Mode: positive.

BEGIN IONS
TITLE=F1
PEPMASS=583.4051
53.002 4 C3HO+
55.055 10 C4H7+
57.034 100 C3H5O+
59.049 83 C3H7O+
67.016 8
67.054 7 C5H7+
69.070 10 C5H9+
73.029 20 C3H5O2+
73.065 11 C4H9O+
80.055 6
81.031 7
81.070 14 C6H9+
85.065 96 C5H9O+
87.044 69 C4H7O2+
87.081 28 C5H11O+
89.060 86 C4H9O2+
99.081 17 C6H11O+
101.060 56 C5H9O2+
102.068 12
103.039 5 C4H7O3+
103.076 29 C5H11O2+
115.076 5 C6H11O2+
117.091 16 C6H13O2+
124.081 7
129.091 30 C7H13O2+
131.107 4 C7H15O2+
133.086 24 C6H13O3+
143.107 35 C8H15O2+
146.094 4
147.102 11 C7H15O3+
161.117 4
172.109 6
175.133 4 C9H19O3+
177.113 8 C8H17O4+
194.122 4
530.267 3
END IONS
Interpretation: Ion formula probably C29H59O11+. This ion alone may not settle the call. RT = 1072 s

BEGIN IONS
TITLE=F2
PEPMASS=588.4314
55.055 9 C4H7+
57.070 13 C4H9+
59.049 23 C3H7O+
73.029 5 C3H5O2+
73.065 6 C4H9O+
80.055 4
83.086 6 C6H11+
85.065 2
87.044 9 C4H7O2+
87.081 3
89.060 100 C4H9O2+
101.060 2
101.096 30 C6H13O+
102.068 5
103.075 7 C5H11O2+
107.070 2
117.091 4 C6H13O2+
124.081 2
129.091 2
131.070 12 C6H11O3+
131.107 7 C7H15O2+
132.074 3
133.086 13 C6H13O3+
145.123 28 C8H17O2+
147.102 4 C7H15O3+
177.113 3
189.149 3
203.165 2
END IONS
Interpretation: C28H62NO11+; most likely C28H58O11 as [M+NH4]+. No structure assigned. Class: Organooxygen compounds. RT = 1072 s.
Ranked candidates for C28H58O11 [M+NH4]+: CCCCOCCOCCOCCOCCOCCOCCOCCOCCOCCOCCOCCCC: 0.22; something else: 0.78

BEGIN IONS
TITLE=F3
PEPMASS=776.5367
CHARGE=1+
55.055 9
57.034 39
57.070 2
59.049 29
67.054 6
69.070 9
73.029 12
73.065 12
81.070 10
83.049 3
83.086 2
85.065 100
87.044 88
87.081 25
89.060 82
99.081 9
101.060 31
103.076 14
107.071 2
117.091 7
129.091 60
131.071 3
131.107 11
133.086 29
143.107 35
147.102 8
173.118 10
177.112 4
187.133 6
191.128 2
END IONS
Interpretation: By mass alone: 131.107 C7H15O2+, 117.091 C6H13O2+, 101.060 C5H9O2+, 89.060 C4H9O2+, 87.081 C5H11O+, 87.044 C4H7O2+, 85.065 C5H9O+, 81.070 C6H9+, 73.029 C3H5O2+, 69.070 C5H9+, 67.054 C5H7+, 59.049 C3H7O+, 57.034 C3H5O+, 55.055 C4H7+. Commonly read as 89.060 (polyethylene glycol unit), though other structures fit. RT = 1064 s

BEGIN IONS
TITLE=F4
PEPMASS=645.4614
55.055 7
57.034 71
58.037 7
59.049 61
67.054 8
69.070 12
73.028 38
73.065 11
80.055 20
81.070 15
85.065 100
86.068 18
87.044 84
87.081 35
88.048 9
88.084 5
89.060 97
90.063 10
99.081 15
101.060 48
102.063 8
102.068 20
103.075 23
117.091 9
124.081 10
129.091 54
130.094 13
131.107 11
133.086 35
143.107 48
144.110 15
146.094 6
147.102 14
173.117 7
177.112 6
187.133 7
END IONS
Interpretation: C31H66NO12+; most likely C31H62O12 as [M+NH4]+. No structure assigned. The selected precursor is its M+1 isotope peak. RT = 1068 s

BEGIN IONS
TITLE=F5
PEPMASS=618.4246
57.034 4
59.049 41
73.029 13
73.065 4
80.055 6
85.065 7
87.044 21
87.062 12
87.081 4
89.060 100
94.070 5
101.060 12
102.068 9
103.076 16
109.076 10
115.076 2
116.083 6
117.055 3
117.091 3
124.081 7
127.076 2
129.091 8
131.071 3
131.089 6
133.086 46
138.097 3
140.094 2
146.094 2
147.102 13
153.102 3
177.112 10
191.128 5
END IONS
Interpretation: By mass alone: 109.076 C6H9N2+, 101.060 C5H9O2+, 89.060 C4H9O2+, 87.044 C4H7O2+, 85.065 C5H9O+, 73.029 C3H5O2+, 59.049 C3H7O+. Commonly read as 89.060 (polyethylene glycol unit), though other structures fit. RT = 1060 s

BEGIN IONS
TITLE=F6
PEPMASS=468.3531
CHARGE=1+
55.055 3
57.034 100 C3H5O+
57.070 8 C4H9+
59.049 36 C3H7O+
69.070 5 C5H9+
71.086 7 C5H11+
73.029 5 C3H5O2+
81.070 10 C6H9+
83.086 3
85.065 30 C5H9O+
85.101 5 C6H13+
87.044 3
87.081 22 C5H11O+
89.060 27 C4H9O2+
99.081 23 C6H11O+
101.060 28 C5H9O2+
101.096 3
103.076 12 C5H11O2+
115.076 10 C6H11O2+
117.091 9 C6H13O2+
129.091 4
133.086 13 C6H13O3+
143.107 44 C8H15O2+
145.123 3
157.122 15 C9H17O2+
161.118 3
201.149 3
END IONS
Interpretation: C23H50NO8+; most likely C23H46O8 as [M+NH4]+. No structure assigned. Class: Organooxygen compounds. This scan alone may not settle the call. RT = 1079 s

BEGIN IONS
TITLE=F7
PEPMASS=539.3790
55.055 6 C4H7+
57.034 100 C3H5O+
59.049 72 C3H7O+
67.016 6
67.054 4 C5H7+
69.070 9 C5H9+
73.029 15 C3H5O2+
73.065 9 C4H9O+
80.055 7
81.031 7
81.070 15 C6H9+
83.086 4
85.065 61 C5H9O+
87.044 39 C4H7O2+
87.081 25 C5H11O+
89.060 64 C4H9O2+
99.081 17 C6H11O+
101.060 45 C5H9O2+
102.068 12
103.076 29 C5H11O2+
115.076 8 C6H11O2+
117.091 12 C6H13O2+
124.081 6
129.091 21 C7H13O2+
131.107 4 C7H15O2+
133.086 23 C6H13O3+
143.107 31 C8H15O2+
147.102 9 C7H15O3+
157.123 3
161.117 3
173.118 4 C9H17O3+
175.133 3
177.113 8 C8H17O4+
207.185 11
507.271 3
521.250 4
END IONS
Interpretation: Ion formula probably C27H55O10+. This ion alone may not settle the call. RT = 1075 s

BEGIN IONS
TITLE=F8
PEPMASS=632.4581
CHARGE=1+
55.055 10 C4H7+
57.070 13 C4H9+
59.049 16 C3H7O+
73.028 7 C3H5O2+
73.065 6 C4H9O+
80.054 5
83.086 6 C6H11+
85.065 3
87.044 10 C4H7O2+
87.081 4
89.060 100 C4H9O2+
101.060 3
101.096 30 C6H13O+
102.068 7
103.076 6 C5H11O2+
117.091 5 C6H13O2+
124.081 3
129.091 3
131.071 3
131.107 5 C7H15O2+
133.086 20 C6H13O3+
145.122 24 C8H17O2+
147.102 4
177.113 4
189.149 4 C10H21O3+
END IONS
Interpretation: C30H66NO12+; most likely C30H62O12 as [M+NH4]+. No structure assigned. Class: Organooxygen compounds. RT = 1068 s.
Ranked candidates for C30H62O12 [M+NH4]+: CCCCOCCOCCOCCOCCOCCOCCOCCOCCOCCOCCOCCOCCCC: 0.48; something else: 0.52

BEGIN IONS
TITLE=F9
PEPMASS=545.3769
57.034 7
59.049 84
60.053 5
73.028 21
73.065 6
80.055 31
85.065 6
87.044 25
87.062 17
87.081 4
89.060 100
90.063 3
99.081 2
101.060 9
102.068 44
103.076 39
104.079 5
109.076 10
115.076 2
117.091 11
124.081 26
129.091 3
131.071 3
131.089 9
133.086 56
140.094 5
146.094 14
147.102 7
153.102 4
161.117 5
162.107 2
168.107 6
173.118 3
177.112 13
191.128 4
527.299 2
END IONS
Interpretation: By mass alone: 109.076 C6H9N2+, 89.060 C4H9O2+, 87.044 C4H7O2+, 73.065 C4H9O+, 73.028 C3H5O2+, 59.049 C3H7O+, 57.034 C3H5O+. Commonly read as 89.060 (polyethylene glycol unit), though other structures fit. RT = 1051 s

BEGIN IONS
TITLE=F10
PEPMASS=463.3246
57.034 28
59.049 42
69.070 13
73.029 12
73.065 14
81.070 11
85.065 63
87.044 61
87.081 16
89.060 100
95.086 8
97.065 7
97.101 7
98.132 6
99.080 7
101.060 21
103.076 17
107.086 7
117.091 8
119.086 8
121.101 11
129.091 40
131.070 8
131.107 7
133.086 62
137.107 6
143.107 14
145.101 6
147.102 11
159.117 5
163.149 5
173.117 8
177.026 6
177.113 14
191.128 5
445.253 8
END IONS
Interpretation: Formula candidates: C24H47O8+ (score 0.11, explains 100%). By mass alone: 163.149 C12H19+, 159.117 C12H15+, 145.101 C11H13+, 137.107 C8H13N2+, 131.107 C7H15O2+, 121.101 C9H13+, 119.086 C9H11+, 117.091 C6H13O2+, 107.086 C8H11+, 103.076 C5H11O2+, 101.060 C5H9O2+, 97.101 C7H13+, 97.065 C6H9O+, 95.086 C7H11+, 89.060 C4H9O2+, 87.044 C4H7O2+, 85.065 C5H9O+, 81.070 C6H9+, 73.029 C3H5O2+, 69.070 C5H9+, 59.049 C3H7O+, 57.034 C3H5O+. Commonly read as 89.060 (polyethylene glycol unit), though other structures fit. RT = 1062 s

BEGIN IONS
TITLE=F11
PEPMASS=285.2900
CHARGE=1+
81.070 2
86.097 2
95.086 3
109.101 4
133.102 2
143.086 2
145.101 2
147.117 2
171.117 2
197.133 2
211.148 2
225.128 3
225.164 2
239.144 4
239.180 6
240.232 100 C15H30NO+ (loss of C2H7N)
267.139 5
267.175 4
285.290 41 precursor
END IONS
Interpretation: [M+H]+ of C17H36N2O; probably N-[3-(Dimethylamino)propyl]dodecanamide, CCCCCCCCCCCC(=O)NCCCN(C)C or a near isomer. RT = 1058 s.
Ranked candidates for C17H36N2O [M+H]+: N-[3-(Dimethylamino)propyl]dodecanamide, CCCCCCCCCCCC(=O)NCCCN(C)C: 0.73; something else: 0.27

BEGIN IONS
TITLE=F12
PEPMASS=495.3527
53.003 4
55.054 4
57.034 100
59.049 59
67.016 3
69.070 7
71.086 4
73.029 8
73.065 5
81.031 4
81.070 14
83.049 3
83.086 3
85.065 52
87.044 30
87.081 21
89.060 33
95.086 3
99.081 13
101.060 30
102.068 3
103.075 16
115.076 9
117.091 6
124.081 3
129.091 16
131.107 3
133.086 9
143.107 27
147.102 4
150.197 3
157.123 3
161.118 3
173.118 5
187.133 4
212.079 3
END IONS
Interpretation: Formula candidates: C25H51O9+ (score 0.79, explains 100%). If right, neutral C25H50O9, [M+H]+. Under C25H51O9+: assigned ions: 173.118 C9H17O3+, 147.102 C7H15O3+, 143.107 C8H15O2+, 133.086 C6H13O3+, 129.091 C7H13O2+, 117.091 C6H13O2+, 115.076 C6H11O2+, 103.075 C5H11O2+, 101.060 C5H9O2+, 99.081 C6H11O+, 89.060 C4H9O2+, 87.081 C5H11O+, 87.044 C4H7O2+, 85.065 C5H9O+, 81.070 C6H9+, 73.065 C4H9O+, 73.029 C3H5O2+, 69.070 C5H9+, 59.049 C3H7O+, 57.034 C3H5O+. RT = 1077 s

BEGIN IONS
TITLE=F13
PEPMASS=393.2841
53.003 3
55.055 4
57.034 100 C3H5O+
59.049 42 C3H7O+
67.054 3
69.070 5 C5H9+
71.086 2
73.029 2
81.070 18 C6H9+
83.086 2
85.065 32 C5H9O+
87.081 17 C5H11O+
95.086 4
97.065 3
99.081 15 C6H11O+
101.060 31 C5H9O2+
103.076 11 C5H11O2+
109.065 2
109.101 4 C8H13+
115.076 7 C6H11O2+
117.091 3
119.086 3
123.117 3
135.117 3
143.107 23 C8H15O2+
147.117 2
157.123 3
187.149 3
218.052 2
229.068 2
331.225 2
333.150 2
333.220 2
361.236 3
375.158 6
375.216 6
END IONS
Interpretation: Ion formula probably C20H41O7+. RT = 1048 s.
Ranked candidates for C20H40O7 [M+H]+: C=COCC(C)OCC(C)OCC(C)OCC(C)OCC(C)OCC(C)O: 0.29; C=COC(C)COC(C)COC(C)COC(C)COC(C)COC(C)CO: 0.15; CCC(C)C(=O)OCC(C)OCC(C)OCC(C)OCC(C)OCC(C)O: 0.08; something else: 0.48

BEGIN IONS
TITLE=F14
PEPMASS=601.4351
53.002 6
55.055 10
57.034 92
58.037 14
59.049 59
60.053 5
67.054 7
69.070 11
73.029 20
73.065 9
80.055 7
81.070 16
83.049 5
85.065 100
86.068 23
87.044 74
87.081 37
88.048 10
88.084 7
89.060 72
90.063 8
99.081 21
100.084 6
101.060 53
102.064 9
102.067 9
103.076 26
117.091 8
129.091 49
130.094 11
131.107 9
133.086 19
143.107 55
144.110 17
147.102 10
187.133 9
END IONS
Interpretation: C29H62NO11+; most likely C29H58O11 as [M+NH4]+. No structure assigned. The selected precursor is its M+1 isotope peak. RT = 1070 s

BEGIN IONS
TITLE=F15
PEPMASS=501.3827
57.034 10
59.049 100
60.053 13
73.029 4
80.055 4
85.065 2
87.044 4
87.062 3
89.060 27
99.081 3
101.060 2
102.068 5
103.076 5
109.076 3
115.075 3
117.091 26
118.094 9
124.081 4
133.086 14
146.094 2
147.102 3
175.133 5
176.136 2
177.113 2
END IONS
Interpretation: Tentatively PPG (8), CC(O)COC(C)COC(C)COC(C)COC(C)COC(C)COC(C)COC(C)CO (C24H50O9, [M+NH4]+). Class: Organooxygen compounds. The selected precursor is its M+1 isotope peak. RT = 1049 s

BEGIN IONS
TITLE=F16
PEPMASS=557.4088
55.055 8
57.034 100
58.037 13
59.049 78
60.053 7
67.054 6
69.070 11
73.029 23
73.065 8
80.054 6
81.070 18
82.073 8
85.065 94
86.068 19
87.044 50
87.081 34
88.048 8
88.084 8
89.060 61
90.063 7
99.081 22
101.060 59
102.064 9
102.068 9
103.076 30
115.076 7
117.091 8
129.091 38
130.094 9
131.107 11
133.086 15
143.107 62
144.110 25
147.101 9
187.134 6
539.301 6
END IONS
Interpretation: By mass alone: 129.091 C7H13O2+, 115.076 C6H11O2+, 103.076 C5H11O2+, 101.060 C5H9O2+, 99.081 C6H11O+, 89.060 C4H9O2+, 87.081 C5H11O+, 87.044 C4H7O2+, 81.070 C6H9+, 73.029 C3H5O2+, 69.070 C5H9+, 67.054 C5H7+, 59.049 C3H7O+, 57.034 C3H5O+, 55.055 C4H7+. Commonly read as 89.060 (polyethylene glycol unit), though other structures fit. RT = 1072 s

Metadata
Acquired on: Q Exactive HF
Sample: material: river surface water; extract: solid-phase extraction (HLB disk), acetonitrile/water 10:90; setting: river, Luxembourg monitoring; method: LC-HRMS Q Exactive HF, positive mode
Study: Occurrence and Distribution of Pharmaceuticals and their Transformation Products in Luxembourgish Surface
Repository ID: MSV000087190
